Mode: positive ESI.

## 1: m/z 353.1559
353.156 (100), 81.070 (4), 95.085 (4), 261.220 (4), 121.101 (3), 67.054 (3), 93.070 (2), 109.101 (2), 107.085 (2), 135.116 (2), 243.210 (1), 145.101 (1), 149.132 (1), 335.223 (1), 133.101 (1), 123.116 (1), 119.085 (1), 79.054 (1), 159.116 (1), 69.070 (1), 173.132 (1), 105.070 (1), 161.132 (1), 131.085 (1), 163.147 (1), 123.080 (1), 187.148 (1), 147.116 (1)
Likely formula C16H26O7 ([M+Na]+, ion C16H26NaO7+). Estimated probability 0.74. tR 5.1 min.
Peaks: 67.054 = C5H7+ | 69.070 = C5H9+ | 79.054 = C6H7+ | 81.070 = C6H9+ | 93.070 = C7H9+ | 95.085 = C7H11+ | 105.070 = C8H9+ | 107.085 = C8H11+ | 109.101 = C8H13+ | 119.085 = C9H11+ | 123.080 = C8H11O+ | 123.116 = C9H15+ | 131.085 = C10H11+ | 133.101 = C10H13+ | 135.116 = C10H15+ | 145.101 = C11H13+ | 147.116 = C11H15+ | 149.132 = C11H17+ | 159.116 = C12H15+ | 161.132 = C12H17+ | 163.147 = C12H19+ | 173.132 = C13H17+ | 187.148 = C14H19+ | 353.156 = C16H26NaO7+ (precursor)

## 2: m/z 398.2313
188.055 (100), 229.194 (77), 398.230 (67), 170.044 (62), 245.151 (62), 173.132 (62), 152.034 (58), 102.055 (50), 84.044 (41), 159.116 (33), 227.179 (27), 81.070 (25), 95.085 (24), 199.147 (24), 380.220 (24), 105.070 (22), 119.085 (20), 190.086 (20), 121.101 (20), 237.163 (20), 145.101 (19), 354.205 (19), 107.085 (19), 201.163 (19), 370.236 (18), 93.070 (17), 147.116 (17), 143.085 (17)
Likely formula C24H31NO4 ([M+H]+, ion C24H32NO4+). Class: Pyrrolines. Estimated probability 0.91. tR 5.0 min.
Peaks: 81.070 = C6H9+ | 84.044 = C4H6NO+ | 93.070 = C7H9+ | 95.085 = C7H11+ | 102.055 = C4H8NO2+ | 105.070 = C8H9+ | 107.085 = C8H11+ | 119.085 = C9H11+ | 143.085 = C11H11+ | 145.101 = C11H13+ | 147.116 = C11H15+ | 152.034 = C7H6NO3+ | 159.116 = C12H15+ | 170.044 = C7H8NO4+ | 173.132 = C13H17+ | 190.086 = C11H12NO2+ | 199.147 = C15H19+ | 201.163 = C15H21+ | 227.179 = C17H23+ | 229.194 = C17H25+ | 237.163 = C18H21+ | 354.205 = C22H28NO3+ (loss of C2H4O) | 370.236 = C23H32NO3+ (loss of CO) | 380.220 = C24H30NO3+ (loss of H2O) | 398.230 = C24H32NO4+ (precursor)
Structure candidates for C24H31NO4 [M+H]+, most likely first: Altercrasin E, CC=CC1C=C2C=CC3CC(C)CCC3C2(C)C(=O)C12C(=O)NC(C(C)O)C2=O (0.15) | CC=CC=CC1C=CC2CC(C)C=CC2C1(C)C(O)=C1C(=O)NC(C(C)O)C1=O (in silico) (0.10) | other (0.75)

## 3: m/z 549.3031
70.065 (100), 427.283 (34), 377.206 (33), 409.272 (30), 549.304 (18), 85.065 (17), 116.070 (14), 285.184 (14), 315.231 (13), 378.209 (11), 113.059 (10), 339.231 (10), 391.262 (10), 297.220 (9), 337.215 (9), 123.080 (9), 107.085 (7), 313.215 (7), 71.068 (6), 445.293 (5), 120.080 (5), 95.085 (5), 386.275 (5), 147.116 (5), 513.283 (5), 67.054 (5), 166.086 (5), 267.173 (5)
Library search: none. Ranked ion formulas (unconfirmed): C29H42N4NaO5+ (97% of fragment height). Low-mass fragments fit 123.080 C8H11O+, 120.080 C8H10N+, 116.070 C5H10NO2+, 113.059 C6H9O2+, 107.085 C8H11+, 95.085 C7H11+, 85.065 C5H9O+, 70.065 C4H8N+. Possible markers: 70.065 (proline immonium). tR 5.0 min.

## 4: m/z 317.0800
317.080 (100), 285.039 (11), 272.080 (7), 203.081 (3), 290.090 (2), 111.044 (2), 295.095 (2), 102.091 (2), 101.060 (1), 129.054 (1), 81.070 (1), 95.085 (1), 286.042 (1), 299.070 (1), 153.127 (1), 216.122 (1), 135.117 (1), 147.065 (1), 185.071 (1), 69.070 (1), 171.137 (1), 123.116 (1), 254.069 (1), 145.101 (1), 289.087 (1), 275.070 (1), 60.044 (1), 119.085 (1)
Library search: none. No confident formula. Neutral losses: H2O to 299.070. Low-mass fragments fit 153.127 C10H17O+, 147.065 C6H11O4+, 145.101 C11H13+, 135.117 C10H15+, 129.054 C6H9O3+, 123.116 C9H15+, 119.085 C9H11+, 111.044 C6H7O2+, 102.091 C5H12NO+, 101.060 C5H9O2+, 95.085 C7H11+, 81.070 C6H9+, 69.070 C5H9+, 60.044 C2H6NO+. tR 5.1 min.

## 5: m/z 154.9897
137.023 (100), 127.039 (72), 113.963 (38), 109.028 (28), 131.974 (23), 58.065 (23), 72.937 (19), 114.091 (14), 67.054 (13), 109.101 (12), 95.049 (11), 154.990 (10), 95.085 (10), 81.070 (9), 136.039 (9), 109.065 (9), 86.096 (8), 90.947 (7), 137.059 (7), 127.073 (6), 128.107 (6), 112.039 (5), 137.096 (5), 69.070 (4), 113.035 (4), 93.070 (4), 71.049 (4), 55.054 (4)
Likely iron adduct ion: FeC4H7N2O+. This scan alone may not settle the call. Estimated probability 0.91. tR 5.1 min.

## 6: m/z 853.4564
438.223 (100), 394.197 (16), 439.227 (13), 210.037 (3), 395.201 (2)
Best ion formula, uncertain: C48H66N2NaO10+. This ion alone may not settle the call. Estimated probability 0.78. tR 5.0 min.
Peaks: 394.197 = C22H29NNaO4+ | 438.223 = C24H33NNaO5+

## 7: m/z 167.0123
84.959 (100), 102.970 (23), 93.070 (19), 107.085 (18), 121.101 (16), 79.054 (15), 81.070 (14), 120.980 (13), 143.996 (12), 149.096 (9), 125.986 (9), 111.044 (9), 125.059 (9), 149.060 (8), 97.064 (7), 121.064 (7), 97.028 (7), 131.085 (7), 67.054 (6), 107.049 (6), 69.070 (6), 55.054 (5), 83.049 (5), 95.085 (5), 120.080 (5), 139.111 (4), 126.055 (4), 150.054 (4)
Likely calcium adduct ion: CaC5H7N2O2+. Estimated probability 0.54. tR 5.0 min.

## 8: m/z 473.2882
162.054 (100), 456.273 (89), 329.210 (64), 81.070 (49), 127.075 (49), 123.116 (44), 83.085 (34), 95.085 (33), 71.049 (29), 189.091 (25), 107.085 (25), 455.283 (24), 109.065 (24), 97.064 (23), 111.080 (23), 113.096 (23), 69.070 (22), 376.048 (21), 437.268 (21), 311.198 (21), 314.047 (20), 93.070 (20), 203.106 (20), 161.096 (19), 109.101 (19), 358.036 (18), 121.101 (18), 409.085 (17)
Best ion formula, uncertain: C28H41O6+. Estimated probability 0.76. tR 5.0 min.
Peaks: 69.070 = C5H9+ | 71.049 = C4H7O+ | 81.070 = C6H9+ | 83.085 = C6H11+ | 93.070 = C7H9+ | 95.085 = C7H11+ | 97.064 = C6H9O+ | 107.085 = C8H11+ | 109.065 = C7H9O+ | 109.101 = C8H13+ | 111.080 = C7H11O+ | 113.096 = C7H13O+ | 123.116 = C9H15+ | 127.075 = C7H11O2+ | 161.096 = C11H13O+ | 189.091 = C12H13O2+ | 203.106 = C13H15O2+ | 329.210 = C21H29O3+ | 437.268 = C28H37O4+ (loss of 2 H2O)

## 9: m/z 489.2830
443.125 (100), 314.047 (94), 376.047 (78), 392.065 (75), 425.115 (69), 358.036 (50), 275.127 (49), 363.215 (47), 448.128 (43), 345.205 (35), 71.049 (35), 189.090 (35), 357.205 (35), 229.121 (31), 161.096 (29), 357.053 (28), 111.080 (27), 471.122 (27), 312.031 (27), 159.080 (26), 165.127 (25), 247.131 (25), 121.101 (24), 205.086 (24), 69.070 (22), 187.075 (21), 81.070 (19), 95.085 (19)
Ion formula C28H41O7+; adduct and structure open. This scan alone may not settle the call. Estimated probability 0.97. tR 5.1 min.
Peaks: 69.070 = C5H9+ | 71.049 = C4H7O+ | 81.070 = C6H9+ | 95.085 = C7H11+ | 111.080 = C7H11O+ | 159.080 = C11H11O+ | 161.096 = C11H13O+ | 165.127 = C11H17O+ | 187.075 = C12H11O2+ | 189.090 = C12H13O2+ | 205.086 = C12H13O3+ | 229.121 = C15H17O2+ | 247.131 = C15H19O3+ | 275.127 = C16H19O4+ | 345.205 = C21H29O4+ | 357.205 = C22H29O4+ | 363.215 = C21H31O5+

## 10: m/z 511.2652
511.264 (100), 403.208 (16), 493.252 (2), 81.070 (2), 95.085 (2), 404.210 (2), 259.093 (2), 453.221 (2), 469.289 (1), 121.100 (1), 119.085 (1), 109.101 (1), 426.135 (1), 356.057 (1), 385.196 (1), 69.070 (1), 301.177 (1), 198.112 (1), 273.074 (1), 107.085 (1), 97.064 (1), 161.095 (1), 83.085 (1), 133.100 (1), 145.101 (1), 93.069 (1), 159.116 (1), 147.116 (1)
Ion formula C28H40NaO7+; adduct and structure open. This scan alone may not settle the call. Estimated probability 0.91. tR 5.1 min.
Peaks: 69.070 = C5H9+ | 81.070 = C6H9+ | 83.085 = C6H11+ | 93.069 = C7H9+ | 95.085 = C7H11+ | 97.064 = C6H9O+ | 107.085 = C8H11+ | 109.101 = C8H13+ | 119.085 = C9H11+ | 133.100 = C10H13+ | 145.101 = C11H13+ | 161.095 = C11H13O+ | 259.093 = C13H16NaO4+ | 301.177 = C17H26NaO3+ | 385.196 = C21H30NaO5+ | 403.208 = C21H32NaO6+ | 511.264 = C28H40NaO7+ (precursor)
Structure candidates for C28H40O7 [M+Na]+, most likely first: Hydrocortisone buteprate, CCCC(=O)OC1(C(=O)COC(=O)CC)CCC2C3CCC4=CC(=O)CCC4(C)C3C(O)CC21C (0.28) | other (0.72)

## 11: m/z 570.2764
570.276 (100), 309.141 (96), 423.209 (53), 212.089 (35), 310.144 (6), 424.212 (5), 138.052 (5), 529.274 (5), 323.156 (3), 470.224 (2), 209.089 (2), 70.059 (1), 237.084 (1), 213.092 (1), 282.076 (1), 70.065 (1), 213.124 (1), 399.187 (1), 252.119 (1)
Likely formula C28H41N3O8 ([M+Na]+, ion C28H41N3NaO8+). Estimated probability 0.82. tR 5.1 min.
Peaks: 138.052 = C5H9NNaO2+ | 212.089 = C8H15NNaO4+ | 309.141 = C13H22N2NaO5+ | 423.209 = C19H32N2NaO7+ | 570.276 = C28H41N3NaO8+ (precursor)

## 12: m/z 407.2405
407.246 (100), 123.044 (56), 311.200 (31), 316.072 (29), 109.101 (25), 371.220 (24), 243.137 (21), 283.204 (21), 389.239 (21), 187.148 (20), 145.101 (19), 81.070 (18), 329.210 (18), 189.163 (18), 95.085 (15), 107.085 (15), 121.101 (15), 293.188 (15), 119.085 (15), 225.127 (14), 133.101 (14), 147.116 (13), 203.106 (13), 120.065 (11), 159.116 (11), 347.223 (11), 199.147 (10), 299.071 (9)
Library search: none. No confident formula. Neutral losses: 2 H2O to 371.220. Low-mass fragments fit 159.116 C12H15+, 147.116 C11H15+, 145.101 C11H13+, 133.101 C10H13+, 123.044 C7H7O2+, 120.065 C4H10NO3+, 119.085 C9H11+, 109.101 C8H13+, 107.085 C8H11+, 95.085 C7H11+, 81.070 C6H9+. tR 5.0 min.

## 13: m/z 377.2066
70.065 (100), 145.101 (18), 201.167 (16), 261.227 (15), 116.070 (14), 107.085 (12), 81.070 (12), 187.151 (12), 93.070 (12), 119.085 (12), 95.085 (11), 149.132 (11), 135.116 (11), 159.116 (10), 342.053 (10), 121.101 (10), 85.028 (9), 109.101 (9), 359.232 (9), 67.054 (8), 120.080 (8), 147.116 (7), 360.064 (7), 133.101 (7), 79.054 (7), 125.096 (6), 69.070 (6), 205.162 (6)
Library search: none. Ranked ion formulas (unconfirmed): C21H33N2S2+ (77% of fragment height). Low-mass fragments fit 159.116 C12H15+, 149.132 C11H17+, 147.116 C11H15+, 145.101 C11H13+, 135.116 C10H15+, 133.101 C10H13+, 125.096 C8H13O+, 120.080 C8H10N+, 119.085 C9H11+, 116.070 C5H10NO2+, 109.101 C8H13+, 107.085 C8H11+, 95.085 C7H11+, 93.070 C7H9+, 85.028 C4H5O2+, 81.070 C6H9+, 79.054 C6H7+, 70.065 C4H8N+, 69.070 C5H9+, 67.054 C5H7+. Possible markers: 70.065 (proline immonium). tR 5.1 min.

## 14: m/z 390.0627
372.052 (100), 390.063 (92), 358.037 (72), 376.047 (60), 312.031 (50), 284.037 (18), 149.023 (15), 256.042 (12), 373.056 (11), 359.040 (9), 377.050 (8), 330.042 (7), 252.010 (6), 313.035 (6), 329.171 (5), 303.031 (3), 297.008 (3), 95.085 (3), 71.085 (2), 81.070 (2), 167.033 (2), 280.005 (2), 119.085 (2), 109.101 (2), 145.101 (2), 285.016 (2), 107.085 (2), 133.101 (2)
Likely formula C18H15NO7S ([M+H]+, ion C18H16NO7S+). Estimated probability 0.81. tR 5.1 min.
Peaks: 149.023 = C8H5O3+ | 256.042 = C14H10NO2S+ | 284.037 = C15H10NO3S+ | 312.031 = C16H10NO4S+ (loss of C2H6O3) | 330.042 = C16H12NO5S+ (loss of C2H4O2) | 358.037 = C17H12NO6S+ (loss of CH4O) | 372.052 = C18H14NO6S+ (loss of H2O) | 376.047 = C17H14NO7S+ (loss of CH2) | 390.063 = C18H16NO7S+ (precursor)

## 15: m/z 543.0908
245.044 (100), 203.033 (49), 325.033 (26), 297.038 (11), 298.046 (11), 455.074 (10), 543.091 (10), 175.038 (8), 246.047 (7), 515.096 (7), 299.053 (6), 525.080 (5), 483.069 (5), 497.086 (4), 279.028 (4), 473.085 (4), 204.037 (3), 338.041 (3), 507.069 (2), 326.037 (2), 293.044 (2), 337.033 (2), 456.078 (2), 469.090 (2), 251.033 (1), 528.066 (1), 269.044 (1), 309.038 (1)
Likely formula C29H18O11 ([M+H]+, ion C29H19O11+). Estimated probability 0.89. tR 5.1 min.
Peaks: 175.038 = C10H7O3+ | 203.033 = C11H7O4+ | 245.044 = C13H9O5+ | 297.038 = C16H9O6+ | 298.046 = C16H10O6+• | 299.053 = C16H11O6+ | 325.033 = C17H9O7+ | 455.074 = C26H15O8+ (loss of C3H4O3) | 473.085 = C26H17O9+ (loss of C3H2O2) | 483.069 = C27H15O9+ (loss of C2H4O2) | 497.086 = C28H17O9+ (loss of CH2O2) | 515.096 = C28H19O10+ (loss of CO) | 525.080 = C29H17O10+ (loss of H2O) | 543.091 = C29H19O11+ (precursor)

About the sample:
Organism: Alternaria
Acquired on: Q Exactive
Material: fungal culture extract
Extract: ethyl acetate
Method: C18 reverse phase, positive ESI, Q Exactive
Time: 3 weeks
Study: Chemical and Genetic Fungal Diversity
MassIVE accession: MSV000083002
